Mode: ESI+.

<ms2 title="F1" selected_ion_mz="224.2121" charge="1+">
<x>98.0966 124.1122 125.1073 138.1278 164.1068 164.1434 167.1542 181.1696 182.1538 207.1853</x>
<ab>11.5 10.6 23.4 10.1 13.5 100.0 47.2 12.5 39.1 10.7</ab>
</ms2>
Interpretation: Ion C13H26N3+, likely [M+H]+ of C13H25N3; structure open. (p = 0.87). Retention time: 4949 s.
Assigned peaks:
98.0966 C6H12N+ (loss of C7H14N2)
124.1122 C8H14N+ (loss of C5H12N2)
125.1073 C7H13N2+ (loss of C6H13N)
138.1278 C9H16N+ (loss of C4H10N2)
164.1434 C11H18N+ (loss of C2H8N2)
167.1542 C10H19N2+ (loss of C3H7N)
181.1696 C11H21N2+ (loss of C2H5N)
207.1853 C13H23N2+ (loss of NH3)
Chance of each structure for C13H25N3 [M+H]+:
CC(C)C1N2CC3(C)CN1CC(C)(C2)C3N, p=0.11
something else, p=0.89

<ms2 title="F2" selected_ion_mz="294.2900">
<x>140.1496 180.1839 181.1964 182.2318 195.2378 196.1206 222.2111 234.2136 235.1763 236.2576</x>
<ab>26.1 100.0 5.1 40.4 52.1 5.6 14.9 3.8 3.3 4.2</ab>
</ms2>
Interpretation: The ion is C18H36N3+. A better scan would help confirm this. Much of the strong signal is not assigned to this ion. Retention time: 4922 s.

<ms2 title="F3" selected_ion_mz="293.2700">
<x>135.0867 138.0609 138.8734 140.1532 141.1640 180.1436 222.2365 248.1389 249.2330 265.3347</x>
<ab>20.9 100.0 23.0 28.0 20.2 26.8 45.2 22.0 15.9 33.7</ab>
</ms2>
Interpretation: The ion is C17H33N4+. A better scan would help confirm this. Much of the strong signal is not assigned to this ion. Retention time: 4937 s.

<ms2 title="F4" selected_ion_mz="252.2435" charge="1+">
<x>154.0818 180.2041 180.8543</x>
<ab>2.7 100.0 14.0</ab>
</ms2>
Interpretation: The ion is C15H30N3+. A better scan would help confirm this. Much of the strong signal is not assigned to this ion. Retention time: 4978 s.

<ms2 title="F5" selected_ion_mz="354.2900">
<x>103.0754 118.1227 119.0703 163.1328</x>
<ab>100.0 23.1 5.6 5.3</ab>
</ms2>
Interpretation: Low-mass fragments fit 119.0703 C5H11O3+, 118.1227 C6H16NO+. Retention time: 5039 s.

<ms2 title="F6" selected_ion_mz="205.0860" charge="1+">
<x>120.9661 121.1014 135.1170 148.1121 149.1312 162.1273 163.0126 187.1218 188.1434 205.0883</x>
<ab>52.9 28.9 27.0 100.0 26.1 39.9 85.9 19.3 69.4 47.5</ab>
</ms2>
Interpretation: No confident match or formula. Retention time: 4948 s.

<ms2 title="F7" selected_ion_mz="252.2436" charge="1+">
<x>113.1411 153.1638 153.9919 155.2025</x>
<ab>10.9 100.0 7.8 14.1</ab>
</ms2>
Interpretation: Ion C15H30N3+, likely [M+H]+ of C15H29N3; structure open. A better scan would help confirm this. (p = 0.91). Retention time: 5045 s.
Assigned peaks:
153.1638 C11H21+ (loss of C4H9N3)

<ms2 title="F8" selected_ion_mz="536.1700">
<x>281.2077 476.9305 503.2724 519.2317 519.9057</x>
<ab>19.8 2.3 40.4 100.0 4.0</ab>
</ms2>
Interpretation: Likely siloxane background ion. A better scan would help confirm this. (p = 0.93). Retention time: 5010 s.

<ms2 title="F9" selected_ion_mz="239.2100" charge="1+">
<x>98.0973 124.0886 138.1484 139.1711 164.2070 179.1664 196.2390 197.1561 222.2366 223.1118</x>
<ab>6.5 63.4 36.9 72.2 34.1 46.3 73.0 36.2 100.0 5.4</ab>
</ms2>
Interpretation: The ion is C14H27N2O+. A better scan would help confirm this. Much of the strong signal is not assigned to this ion. Retention time: 4965 s.

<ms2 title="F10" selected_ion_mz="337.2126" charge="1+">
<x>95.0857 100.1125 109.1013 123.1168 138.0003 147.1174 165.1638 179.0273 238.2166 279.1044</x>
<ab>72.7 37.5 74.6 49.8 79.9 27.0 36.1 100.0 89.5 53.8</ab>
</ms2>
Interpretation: Low-mass fragments fit 165.1638 C12H21+, 147.1174 C11H15+, 123.1168 C9H15+, 109.1013 C8H13+, 100.1125 C6H14N+, 95.0857 C7H11+. Retention time: 5058 s.

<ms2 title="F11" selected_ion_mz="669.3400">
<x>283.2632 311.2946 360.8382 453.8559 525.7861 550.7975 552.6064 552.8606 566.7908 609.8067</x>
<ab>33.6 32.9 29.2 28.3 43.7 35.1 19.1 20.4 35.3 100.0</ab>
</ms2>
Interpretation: Unassigned. Retention time: 5019 s.

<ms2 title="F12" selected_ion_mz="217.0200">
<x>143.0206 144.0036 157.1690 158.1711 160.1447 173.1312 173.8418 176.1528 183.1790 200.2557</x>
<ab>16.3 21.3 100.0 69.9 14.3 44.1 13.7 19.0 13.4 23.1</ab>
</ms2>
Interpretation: Neutral losses: C2H2O3 to 143.0206. Retention time: 4923 s.

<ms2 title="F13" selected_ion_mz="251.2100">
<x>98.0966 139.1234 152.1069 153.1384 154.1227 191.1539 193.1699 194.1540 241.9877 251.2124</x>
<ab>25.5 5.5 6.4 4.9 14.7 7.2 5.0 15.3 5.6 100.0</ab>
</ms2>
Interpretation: Ranked ion formulas (unconfirmed): C15H27N2O+ (score 0.88, explains 91%). Top candidate: [M+H]+ of C15H26N2O. If C15H27N2O+: peaks explained: 194.1540 C12H20NO+, 193.1699 C12H21N2+, 191.1539 C12H19N2+, 154.1227 C9H16NO+, 153.1384 C9H17N2+, 152.1069 C9H14NO+, 139.1234 C8H15N2+, 98.0966 C6H12N+. Retention time: 4979 s.

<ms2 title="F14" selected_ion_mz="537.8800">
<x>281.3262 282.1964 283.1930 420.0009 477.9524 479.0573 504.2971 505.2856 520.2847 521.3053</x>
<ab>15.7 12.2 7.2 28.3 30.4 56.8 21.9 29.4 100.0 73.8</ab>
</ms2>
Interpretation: Likely inorganic or metal-containing ion. A better scan would help confirm this. (p = 0.78). Retention time: 4985 s.

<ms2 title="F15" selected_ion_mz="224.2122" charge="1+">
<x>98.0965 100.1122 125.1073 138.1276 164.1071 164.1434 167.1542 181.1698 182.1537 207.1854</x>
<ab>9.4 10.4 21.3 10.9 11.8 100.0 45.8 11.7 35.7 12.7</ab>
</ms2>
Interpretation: Ion C13H26N3+, likely [M+H]+ of C13H25N3; structure open. (p = 0.87). Retention time: 5015 s.
Assigned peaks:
98.0965 C6H12N+ (loss of C7H14N2)
100.1122 C6H14N+ (loss of C7H12N2)
125.1073 C7H13N2+ (loss of C6H13N)
138.1276 C9H16N+ (loss of C4H10N2)
164.1434 C11H18N+ (loss of C2H8N2)
167.1542 C10H19N2+ (loss of C3H7N)
181.1698 C11H21N2+ (loss of C2H5N)
207.1854 C13H23N2+ (loss of NH3)
Chance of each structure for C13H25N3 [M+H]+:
CC(C)C1N2CC3(C)CN1CC(C)(C2)C3N, p=0.11
something else, p=0.89

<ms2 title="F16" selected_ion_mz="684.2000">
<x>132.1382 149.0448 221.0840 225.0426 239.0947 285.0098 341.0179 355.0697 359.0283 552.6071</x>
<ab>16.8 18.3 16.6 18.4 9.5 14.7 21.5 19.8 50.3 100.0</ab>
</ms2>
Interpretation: Likely siloxane background ion. (p = 0.95). Retention time: 4960 s.

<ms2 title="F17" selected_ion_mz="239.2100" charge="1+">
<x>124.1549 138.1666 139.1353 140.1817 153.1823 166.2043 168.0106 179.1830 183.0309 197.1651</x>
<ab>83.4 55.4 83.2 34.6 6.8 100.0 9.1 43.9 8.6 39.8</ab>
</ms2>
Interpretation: The ion is C14H27N2O+. A better scan would help confirm this. Retention time: 5031 s.

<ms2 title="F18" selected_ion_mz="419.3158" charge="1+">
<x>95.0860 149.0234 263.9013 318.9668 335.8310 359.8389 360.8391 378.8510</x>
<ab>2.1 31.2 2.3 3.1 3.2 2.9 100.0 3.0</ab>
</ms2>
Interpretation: Ion formula probably C26H43O4+. A better scan would help confirm this. Much of the strong signal is not assigned to this ion. Retention time: 5057 s.

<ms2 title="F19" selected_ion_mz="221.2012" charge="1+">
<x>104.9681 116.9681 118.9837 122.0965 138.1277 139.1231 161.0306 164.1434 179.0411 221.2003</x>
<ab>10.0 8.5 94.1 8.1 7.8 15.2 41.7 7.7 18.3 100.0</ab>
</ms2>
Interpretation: Ion formula probably C14H25N2+. This ion alone may not settle the call. Retention time: 4929 s.

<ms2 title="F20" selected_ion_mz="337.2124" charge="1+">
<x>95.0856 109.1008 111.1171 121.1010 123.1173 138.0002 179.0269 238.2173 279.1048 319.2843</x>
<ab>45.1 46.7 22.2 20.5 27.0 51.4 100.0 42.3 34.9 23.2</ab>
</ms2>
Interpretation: Low-mass fragments fit 123.1173 C9H15+, 121.1010 C9H13+, 111.1171 C8H15+, 109.1008 C8H13+, 95.0856 C7H11+. Retention time: 4926 s.

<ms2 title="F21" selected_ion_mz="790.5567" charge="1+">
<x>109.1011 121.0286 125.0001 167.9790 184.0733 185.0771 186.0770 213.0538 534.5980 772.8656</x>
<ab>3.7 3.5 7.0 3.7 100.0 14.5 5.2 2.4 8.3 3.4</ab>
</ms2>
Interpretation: Ion C42H81NO10P+, likely [M+H]+ of C42H80NO10P; structure open. Likely class: Glycerophospholipids. (p = 0.90). Retention time: 5033 s.
Assigned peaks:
125.0001 C2H6O4P+
184.0733 C5H15NO4P+
534.5980 C37H76N+

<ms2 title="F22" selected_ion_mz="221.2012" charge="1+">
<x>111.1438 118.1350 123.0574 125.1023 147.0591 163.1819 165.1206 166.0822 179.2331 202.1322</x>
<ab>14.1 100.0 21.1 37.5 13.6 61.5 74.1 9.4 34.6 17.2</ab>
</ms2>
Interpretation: Ion formula probably C14H25N2+. This ion alone may not settle the call. Much of the strong signal is not assigned to this ion. Retention time: 5012 s.

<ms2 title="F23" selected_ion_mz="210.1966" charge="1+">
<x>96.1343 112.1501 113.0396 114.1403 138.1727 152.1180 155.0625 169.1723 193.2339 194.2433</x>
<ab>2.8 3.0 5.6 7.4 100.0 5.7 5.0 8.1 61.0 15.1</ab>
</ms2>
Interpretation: The ion is C12H24N3+. A better scan would help confirm this. Much of the strong signal is not assigned to this ion. Retention time: 5038 s.

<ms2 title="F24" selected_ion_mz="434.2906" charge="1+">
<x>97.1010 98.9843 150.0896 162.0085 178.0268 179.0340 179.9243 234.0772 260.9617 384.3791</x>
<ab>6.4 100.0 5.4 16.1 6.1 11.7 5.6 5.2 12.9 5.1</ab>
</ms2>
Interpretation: Ion formula probably C25H40NO5+. A better scan would help confirm this. Much of the strong signal is not assigned to this ion. Retention time: 5002 s.

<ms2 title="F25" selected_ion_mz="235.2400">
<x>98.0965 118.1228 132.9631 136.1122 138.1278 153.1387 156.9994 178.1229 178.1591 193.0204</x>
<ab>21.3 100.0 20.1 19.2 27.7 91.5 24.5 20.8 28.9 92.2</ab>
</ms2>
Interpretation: The ion at 118.1228 would be the monomer if this is a proton-bound dimer. Low-mass fragments fit 118.1228 C6H16NO+. Retention time: 5061 s.

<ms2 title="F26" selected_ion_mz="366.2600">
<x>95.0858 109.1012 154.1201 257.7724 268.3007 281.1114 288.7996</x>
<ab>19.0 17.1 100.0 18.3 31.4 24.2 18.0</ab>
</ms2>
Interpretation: Low-mass fragments fit 109.1012 C8H13+, 95.0858 C7H11+. Retention time: 4934 s.

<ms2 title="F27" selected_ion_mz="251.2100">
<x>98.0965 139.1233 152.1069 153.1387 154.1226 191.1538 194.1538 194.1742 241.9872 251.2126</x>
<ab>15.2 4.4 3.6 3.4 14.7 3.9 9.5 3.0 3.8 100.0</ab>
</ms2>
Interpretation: Ranked ion formulas (unconfirmed): C15H27N2O+ (score 0.61, explains 77%). Top candidate: [M+H]+ of C15H26N2O. If C15H27N2O+: fragment formulas: 194.1538 C12H20NO+, 191.1538 C12H19N2+, 154.1226 C9H16NO+, 153.1387 C9H17N2+, 152.1069 C9H14NO+, 139.1233 C8H15N2+, 98.0965 C6H12N+. Retention time: 5052 s.

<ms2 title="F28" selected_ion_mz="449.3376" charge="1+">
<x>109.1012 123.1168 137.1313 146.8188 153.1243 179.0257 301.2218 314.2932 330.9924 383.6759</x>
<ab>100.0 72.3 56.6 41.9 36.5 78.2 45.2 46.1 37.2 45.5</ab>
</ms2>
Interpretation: Ion formula probably C26H45N2O4+. A better scan would help confirm this. Retention time: 4978 s.

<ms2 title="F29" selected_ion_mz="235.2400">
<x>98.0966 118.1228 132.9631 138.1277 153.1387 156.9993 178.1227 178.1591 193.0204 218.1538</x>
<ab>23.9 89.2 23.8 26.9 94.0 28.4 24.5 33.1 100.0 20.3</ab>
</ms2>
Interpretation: The ion at 118.1228 would be the monomer if this is a proton-bound dimer. Low-mass fragments fit 118.1228 C6H16NO+. Retention time: 4986 s.

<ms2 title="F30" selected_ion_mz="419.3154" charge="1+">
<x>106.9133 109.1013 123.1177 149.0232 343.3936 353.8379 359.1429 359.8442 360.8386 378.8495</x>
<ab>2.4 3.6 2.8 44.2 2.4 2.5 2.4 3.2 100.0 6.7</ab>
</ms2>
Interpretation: Ion formula probably C26H43O4+. A better scan would help confirm this. Much of the strong signal is not assigned to this ion. Retention time: 4925 s.

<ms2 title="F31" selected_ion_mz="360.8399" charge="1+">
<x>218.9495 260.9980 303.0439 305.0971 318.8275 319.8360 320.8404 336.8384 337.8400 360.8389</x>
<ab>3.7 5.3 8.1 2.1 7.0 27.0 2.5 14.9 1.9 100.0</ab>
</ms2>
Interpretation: Likely inorganic or metal-containing ion. (p = 0.80). Retention time: 5054 s.

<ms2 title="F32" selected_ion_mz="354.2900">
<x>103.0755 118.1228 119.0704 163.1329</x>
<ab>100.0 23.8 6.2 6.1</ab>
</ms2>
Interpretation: Low-mass fragments fit 119.0704 C5H11O3+, 118.1228 C6H16NO+. Retention time: 4975 s.

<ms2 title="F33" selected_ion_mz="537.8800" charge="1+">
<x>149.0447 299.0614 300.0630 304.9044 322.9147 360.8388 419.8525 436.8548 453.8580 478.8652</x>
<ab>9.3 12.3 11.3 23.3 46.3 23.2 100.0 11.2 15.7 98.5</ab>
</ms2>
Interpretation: Likely inorganic or metal-containing ion. (p = 0.80). Retention time: 5048 s.

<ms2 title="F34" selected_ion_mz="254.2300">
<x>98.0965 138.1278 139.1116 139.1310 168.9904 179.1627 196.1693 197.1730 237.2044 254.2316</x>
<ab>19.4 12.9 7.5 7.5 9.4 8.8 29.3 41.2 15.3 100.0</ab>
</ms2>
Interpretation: Ion formula probably C15H29N2O+. What was isolated is the M+1 isotope of that ion. Retention time: 4968 s.

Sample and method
Source: Homo sapiens
Instrument: LTQ Orbitrap Velos
Treatment: mock infection
Material: primary human airway epithelial cells
Time: 24 h
Method: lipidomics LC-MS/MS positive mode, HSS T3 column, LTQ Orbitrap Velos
Title: Primary human airway epithelial cells lipidome response to an icMERS coronavirus MHAE003
